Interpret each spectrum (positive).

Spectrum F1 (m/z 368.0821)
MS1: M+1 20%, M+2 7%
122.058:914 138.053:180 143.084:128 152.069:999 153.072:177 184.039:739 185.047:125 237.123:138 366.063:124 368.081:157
Likely Pantoprazole sulfide, COc1ccnc(CSc2nc3ccc(OC(F)F)cc3[nH]2)c1OC or a close isomer (C16H15F2N3O3S, [M+H]+). Retention time: 532 s. Collision energy 27.
Chance of each structure for C16H15F2N3O3S [M+H]+: Pantoprazole sulfide, COc1ccnc(CSc2nc3ccc(OC(F)F)cc3[nH]2)c1OC: 0.41 | none of these: 0.59
Peak assignments: 138.053 C7H8NO2+ | 143.084 C11H11+ | 152.069 C8H10NO2+ | 185.047 C8H8FNO3+• | 368.081 C16H16F2N3O3S+ precursor

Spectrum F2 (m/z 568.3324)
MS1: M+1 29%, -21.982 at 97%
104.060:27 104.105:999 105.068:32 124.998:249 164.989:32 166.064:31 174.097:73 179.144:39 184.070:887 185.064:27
Tentatively the lipid LPC 20:3 (C28H52NO7P, [M+Na]+). This ion alone may not settle the call. Retention time: 536 s. Collision energy 43.
Peak assignments: 104.105 C5H14NO+

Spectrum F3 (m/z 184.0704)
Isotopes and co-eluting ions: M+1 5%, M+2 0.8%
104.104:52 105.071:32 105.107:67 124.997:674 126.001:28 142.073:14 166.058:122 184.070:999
Precursor loses C3H9N to 124.997. Candidate ion formulas, none certain: C7H10N3O3+, score 0.84. Top candidate: [M+H]+ of C7H9N3O3. Retention time: 536 s. Collision energy 12.

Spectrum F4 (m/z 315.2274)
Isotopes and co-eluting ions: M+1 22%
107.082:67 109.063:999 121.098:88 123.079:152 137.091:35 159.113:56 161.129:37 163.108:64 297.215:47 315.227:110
[M+H]+ of C21H30O2; a weak lead is progesterone, CC(=O)C1CCC2C3CCC4=CC(=O)CCC4(C)C3CCC12C or something close to it. Class: Steroids and steroid derivatives. A better scan would help confirm this. Retention time: 536 s. Collision energy 23.
Chance of each structure for C21H30O2 [M+H]+: progesterone, CC(=O)C1CCC2C3CCC4=CC(=O)CCC4(C)C3CCC12C: 0.47 | CC(=O)C1CCC2C1CCC1(C)C2CCC2=CC(=O)CCC21C: 0.14 | C=C1CCC(O)CC1=CC=C1CCCC2(C)C(C(C)=O)CCC12: 0.09 | CC(C)C12CCC3C(CCC4=CC(=O)CCC43C)C1CCC2=O: 0.05 | CC(=O)C1CCC2C3CCC4=CCC(=O)CC4(C)C3CCC12C: 0.03 | none of these: 0.22
Peak assignments: 109.063 C7H9O+ | 123.079 C8H11O+ | 315.227 C21H31O2+ precursor

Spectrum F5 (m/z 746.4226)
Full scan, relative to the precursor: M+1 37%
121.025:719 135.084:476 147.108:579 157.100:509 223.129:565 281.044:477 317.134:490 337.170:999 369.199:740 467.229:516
Low-mass fragments fit 157.100 C12H13+. Retention time: 537 s. Collision energy 57.

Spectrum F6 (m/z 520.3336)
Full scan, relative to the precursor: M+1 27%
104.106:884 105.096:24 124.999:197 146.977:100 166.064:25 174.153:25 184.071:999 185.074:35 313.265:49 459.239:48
Ion C26H51NO7P+, likely [M+H]+ of C26H50NO7P; structure open. Class: Glycerophospholipids. Retention time: 538 s. Collision energy 39.
Peak assignments: 104.106 C5H14NO+ | 124.999 C2H6O4P+ | 184.071 C9H12O4+•

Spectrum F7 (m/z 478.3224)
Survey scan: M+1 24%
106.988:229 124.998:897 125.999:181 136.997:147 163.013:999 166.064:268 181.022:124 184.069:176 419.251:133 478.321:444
Precursor loses C3H9N to 419.251. Retention time: 538 s. Collision energy 35.8.

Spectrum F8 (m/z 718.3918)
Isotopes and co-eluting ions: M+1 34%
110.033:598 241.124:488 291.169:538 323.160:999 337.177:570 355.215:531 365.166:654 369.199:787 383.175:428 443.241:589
Low-mass fragments fit 110.033 C4H4N3O+. Retention time: 539 s. Collision energy 55.

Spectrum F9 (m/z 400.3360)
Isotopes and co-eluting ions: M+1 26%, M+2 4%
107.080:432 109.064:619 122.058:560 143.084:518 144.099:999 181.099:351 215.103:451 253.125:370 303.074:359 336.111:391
Low-mass fragments fit 143.084 C11H11+, 107.080 C3H11N2O2+. Retention time: 539 s. Collision energy 30.

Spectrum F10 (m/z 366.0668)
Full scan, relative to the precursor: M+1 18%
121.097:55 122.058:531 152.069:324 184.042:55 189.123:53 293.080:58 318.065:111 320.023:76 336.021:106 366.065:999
No confident match or formula. Retention time: 539 s. Collision energy 27.

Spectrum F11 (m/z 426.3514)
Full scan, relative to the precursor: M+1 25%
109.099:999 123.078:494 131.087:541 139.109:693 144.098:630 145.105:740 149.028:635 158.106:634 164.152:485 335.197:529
No annotation. Retention time: 541 s. Collision energy 32.

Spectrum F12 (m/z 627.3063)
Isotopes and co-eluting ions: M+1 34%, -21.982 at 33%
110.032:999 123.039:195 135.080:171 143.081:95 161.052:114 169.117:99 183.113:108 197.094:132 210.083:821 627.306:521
Low-mass fragments fit 135.080 C9H11O+. Candidate ion formulas, none certain: C28H48N2NaO12+, score 0.23. Retention time: 542 s. Collision energy 48.

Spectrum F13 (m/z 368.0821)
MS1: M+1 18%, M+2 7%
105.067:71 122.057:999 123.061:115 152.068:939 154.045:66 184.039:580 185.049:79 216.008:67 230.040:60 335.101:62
No annotation. Retention time: 543 s. Collision energy 27.

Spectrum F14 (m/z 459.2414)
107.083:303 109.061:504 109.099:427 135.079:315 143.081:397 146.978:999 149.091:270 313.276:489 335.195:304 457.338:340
Low-mass fragments fit 149.091 C5H13N2O3+. Retention time: 543 s. Collision energy 34.

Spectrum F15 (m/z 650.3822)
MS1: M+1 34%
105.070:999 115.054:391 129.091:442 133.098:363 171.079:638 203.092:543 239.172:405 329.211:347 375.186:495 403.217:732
Low-mass fragments fit 115.054 C9H7+. Retention time: 545 s. Collision energy 50.

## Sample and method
Organism: Homo sapiens
MS platform: Agilent 6550 QTOF
Sample: clinical group: unexplained infertility; material: follicular fluid; method: RPLC positive mode; sample source: Follicular fluid; fertility status: UI
Data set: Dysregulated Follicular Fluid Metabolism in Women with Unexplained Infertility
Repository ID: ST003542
